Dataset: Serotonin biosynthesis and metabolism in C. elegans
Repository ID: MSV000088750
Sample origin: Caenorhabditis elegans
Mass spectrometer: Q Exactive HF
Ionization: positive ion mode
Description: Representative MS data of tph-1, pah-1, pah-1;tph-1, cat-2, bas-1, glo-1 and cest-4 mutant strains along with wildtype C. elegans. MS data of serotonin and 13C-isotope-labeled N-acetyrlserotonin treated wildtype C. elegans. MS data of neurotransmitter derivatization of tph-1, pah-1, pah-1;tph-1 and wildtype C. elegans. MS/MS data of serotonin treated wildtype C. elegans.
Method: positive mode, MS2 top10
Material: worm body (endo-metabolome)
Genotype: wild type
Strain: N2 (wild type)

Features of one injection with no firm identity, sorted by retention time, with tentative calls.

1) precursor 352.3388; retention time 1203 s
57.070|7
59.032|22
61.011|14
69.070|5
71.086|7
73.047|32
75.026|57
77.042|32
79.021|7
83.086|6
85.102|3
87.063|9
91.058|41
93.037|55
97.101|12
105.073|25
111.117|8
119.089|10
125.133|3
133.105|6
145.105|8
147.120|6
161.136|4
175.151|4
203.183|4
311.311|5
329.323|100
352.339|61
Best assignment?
Fragments with one fitting formula: 111.117 C8H15+, 97.101 C7H13+, 83.086 C6H11+, 71.086 C5H11+, 57.070 C4H9+.

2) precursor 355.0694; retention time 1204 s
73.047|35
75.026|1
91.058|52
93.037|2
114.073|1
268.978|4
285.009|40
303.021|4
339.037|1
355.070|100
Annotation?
Reads as siloxane background ion. Estimated probability 0.95.

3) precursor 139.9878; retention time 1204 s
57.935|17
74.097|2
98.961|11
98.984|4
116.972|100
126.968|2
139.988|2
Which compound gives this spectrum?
Reads as nickel adduct ion (NiC4H6N2+). Estimated probability 0.60.

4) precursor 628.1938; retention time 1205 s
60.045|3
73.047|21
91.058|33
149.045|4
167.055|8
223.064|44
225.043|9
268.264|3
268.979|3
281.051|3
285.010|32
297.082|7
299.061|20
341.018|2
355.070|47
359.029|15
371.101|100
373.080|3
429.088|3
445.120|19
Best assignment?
Reads as siloxane background ion. Estimated probability 0.95.

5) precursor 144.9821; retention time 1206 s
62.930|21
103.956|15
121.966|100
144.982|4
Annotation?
Reads as inorganic or metal-containing ion. Estimated probability 0.80.

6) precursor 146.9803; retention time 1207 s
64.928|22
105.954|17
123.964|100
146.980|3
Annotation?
Reads as magnesium adduct ion (MgC2H4N2O2Cl+). Estimated probability 0.69.

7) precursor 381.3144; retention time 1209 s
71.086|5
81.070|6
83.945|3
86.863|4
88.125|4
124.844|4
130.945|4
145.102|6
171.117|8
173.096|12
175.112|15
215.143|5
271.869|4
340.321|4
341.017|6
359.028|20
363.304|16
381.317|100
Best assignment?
Composition C27H41O+; not identified further. Likely class: Steroids and steroid derivatives. This scan alone may not settle the call. Estimated probability 0.97.
Ranked candidates: CC(C)CCCC(C)C1CCC2C3=C(CCC21C)C1(C)CCC(O)CC1=CC3=O as [M+H-H2O]+, p=0.21; CC(C)CCCC(C)C1CCC2C3=CC=C4C=C(O)CCC4(C)C3=CCC21C as [M+H]+, p=0.11; 5alpha,8alpha-epidioxycholest-6-en-3beta-ol, CC(C)CCCC(C)C1CCC2C1(C)CCC1C23C=CC2(CC(O)CCC12C)OO3 as [M+H-2H2O]+, p=0.03; none of these, p=0.65
Peaks: 71.086 C5H11+; 81.070 C6H9+; 145.102 C11H13+; 171.117 C13H15+; 173.096 C12H13O+; 175.112 C12H15O+; 215.143 C15H19O+ (loss of C12H22); 363.304 C27H39+ (loss of H2O); 381.317 C27H41O+ (precursor)

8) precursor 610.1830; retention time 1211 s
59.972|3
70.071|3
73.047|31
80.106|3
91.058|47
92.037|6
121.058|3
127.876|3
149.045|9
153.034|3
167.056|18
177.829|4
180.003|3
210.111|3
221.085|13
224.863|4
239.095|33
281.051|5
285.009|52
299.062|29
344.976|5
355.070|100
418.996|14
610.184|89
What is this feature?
Reads as siloxane background ion. Estimated probability 0.95.

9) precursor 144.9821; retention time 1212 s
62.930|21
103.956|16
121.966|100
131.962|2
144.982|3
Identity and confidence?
Reads as inorganic or metal-containing ion. Estimated probability 0.80.

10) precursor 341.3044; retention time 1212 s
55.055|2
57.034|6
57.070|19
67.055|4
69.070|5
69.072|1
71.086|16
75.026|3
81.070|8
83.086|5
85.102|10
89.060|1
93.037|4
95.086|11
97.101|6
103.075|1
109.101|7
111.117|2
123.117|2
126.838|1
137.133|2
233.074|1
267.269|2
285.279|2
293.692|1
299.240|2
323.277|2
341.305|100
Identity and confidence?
Likely the lipid MG 18:0 (C21H42O4, [M+H-H2O]+). Estimated probability 0.80.
Peaks: 55.055 C4H7+; 57.034 C3H5O+; 57.070 C4H9+; 67.055 C5H7+; 69.070 C5H9+; 71.086 C5H11+; 81.070 C6H9+; 83.086 C6H11+; 85.102 C6H13+; 95.086 C7H11+; 97.101 C7H13+; 103.075 C5H11O2+; 109.101 C8H13+; 111.117 C8H15+; 123.117 C9H15+; 137.133 C10H17+; 267.269 C18H35O+ (loss of C3H6O2); 285.279 C18H37O2+ (loss of C3H4O); 341.305 C21H41O3+ (precursor)

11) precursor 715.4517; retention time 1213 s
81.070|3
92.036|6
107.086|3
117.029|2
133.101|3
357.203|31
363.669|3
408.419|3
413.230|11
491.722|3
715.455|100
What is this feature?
Fragments with one fitting formula: 133.101 C10H13+, 107.086 C8H11+, 81.070 C6H9+. Tentative formulas, best first: C40H63N2O9+ (79% of fragment height).

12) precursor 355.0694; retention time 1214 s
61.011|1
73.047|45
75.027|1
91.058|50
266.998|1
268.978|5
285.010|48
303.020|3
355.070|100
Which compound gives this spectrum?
Reads as siloxane background ion. Estimated probability 0.95.

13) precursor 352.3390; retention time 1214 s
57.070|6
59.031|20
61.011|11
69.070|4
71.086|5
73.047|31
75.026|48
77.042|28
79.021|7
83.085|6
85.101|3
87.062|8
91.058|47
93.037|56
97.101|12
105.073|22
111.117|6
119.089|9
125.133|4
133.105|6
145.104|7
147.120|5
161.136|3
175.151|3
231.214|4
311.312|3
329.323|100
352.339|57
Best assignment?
Fragments with one fitting formula: 111.117 C8H15+, 97.101 C7H13+, 83.085 C6H11+, 71.086 C5H11+, 57.070 C4H9+.

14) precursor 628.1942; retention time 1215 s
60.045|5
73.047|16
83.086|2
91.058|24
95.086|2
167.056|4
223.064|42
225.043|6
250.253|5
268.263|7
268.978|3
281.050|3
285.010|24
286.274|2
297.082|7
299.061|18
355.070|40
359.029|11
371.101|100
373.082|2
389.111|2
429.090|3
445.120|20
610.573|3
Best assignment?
Reads as siloxane background ion. Estimated probability 0.95.

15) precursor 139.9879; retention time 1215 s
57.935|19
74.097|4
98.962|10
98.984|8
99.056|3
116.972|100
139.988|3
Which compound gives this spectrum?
Reads as inorganic or metal-containing ion. Estimated probability 0.80.
